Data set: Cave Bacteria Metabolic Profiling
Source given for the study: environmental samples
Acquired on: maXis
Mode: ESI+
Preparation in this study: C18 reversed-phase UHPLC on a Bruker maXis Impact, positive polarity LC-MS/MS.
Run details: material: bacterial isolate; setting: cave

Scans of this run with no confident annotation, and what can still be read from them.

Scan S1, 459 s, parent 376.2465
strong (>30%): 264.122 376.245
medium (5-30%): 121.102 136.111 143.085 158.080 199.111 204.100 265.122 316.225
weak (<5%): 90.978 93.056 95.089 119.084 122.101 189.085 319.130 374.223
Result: Best ion formula, uncertain: C22H34NO4+. This scan alone may not settle the call.
Fragment ions: 93.056 C3H9O3+ | 119.084 C9H11+ | 121.102 C9H13+ | 136.111 C9H14N+ | 143.085 C11H11+ | 158.080 C7H12NO3+ | 199.111 C14H15O+ (C8H19NO3 lost) | 204.100 C12H14NO2+ (C10H20O2 lost) | 264.122 C14H18NO4+ (C8H16 lost) | 316.225 C20H30NO2+ (C2H4O2 lost) | 376.245 C22H34NO4+ (precursor)

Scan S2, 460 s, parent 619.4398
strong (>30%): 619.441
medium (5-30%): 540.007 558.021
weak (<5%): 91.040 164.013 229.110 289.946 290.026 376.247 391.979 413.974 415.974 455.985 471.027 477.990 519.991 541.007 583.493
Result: Best ion formula, uncertain: C31H64NaO10+. This ion alone may not settle the call.

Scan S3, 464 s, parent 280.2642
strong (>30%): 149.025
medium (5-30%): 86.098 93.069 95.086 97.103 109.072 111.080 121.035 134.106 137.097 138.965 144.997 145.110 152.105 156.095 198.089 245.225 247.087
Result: Fragments with one fitting formula: 95.086 C7H11+, 86.098 C5H12N+.

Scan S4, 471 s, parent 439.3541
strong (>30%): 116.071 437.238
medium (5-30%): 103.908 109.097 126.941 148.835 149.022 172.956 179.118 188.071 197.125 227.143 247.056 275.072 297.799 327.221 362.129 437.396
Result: Fragments with one fitting formula: 116.071 C5H10NO2+.

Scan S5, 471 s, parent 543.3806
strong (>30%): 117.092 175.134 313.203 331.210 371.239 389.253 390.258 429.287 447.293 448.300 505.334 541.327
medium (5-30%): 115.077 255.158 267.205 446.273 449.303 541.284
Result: Fragments with one fitting formula: 115.077 C6H11O2+.

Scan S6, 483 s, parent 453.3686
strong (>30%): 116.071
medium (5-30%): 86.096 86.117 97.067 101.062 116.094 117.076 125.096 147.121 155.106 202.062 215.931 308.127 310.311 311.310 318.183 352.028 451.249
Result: Best ion formula, uncertain: C26H49N2O4+.
Fragment ions: 86.096 C5H12N+ | 116.071 C5H10NO2+ | 125.096 C8H13O+ | 155.106 C9H15O2+ | 310.311 C20H40NO+ (C6H9NO3 lost)

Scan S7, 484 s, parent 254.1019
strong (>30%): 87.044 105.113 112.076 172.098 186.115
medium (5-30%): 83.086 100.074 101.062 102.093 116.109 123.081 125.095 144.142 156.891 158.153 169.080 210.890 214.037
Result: Fragments with one fitting formula: 105.113 C3H13N4+, 101.062 C5H9O2+, 87.044 C4H7O2+, 83.086 C6H11+.

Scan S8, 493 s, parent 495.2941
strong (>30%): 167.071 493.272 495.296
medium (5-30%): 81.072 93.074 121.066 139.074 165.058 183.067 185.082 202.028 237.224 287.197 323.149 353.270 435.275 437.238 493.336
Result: Neutral losses: C2H4O2 to 435.275.
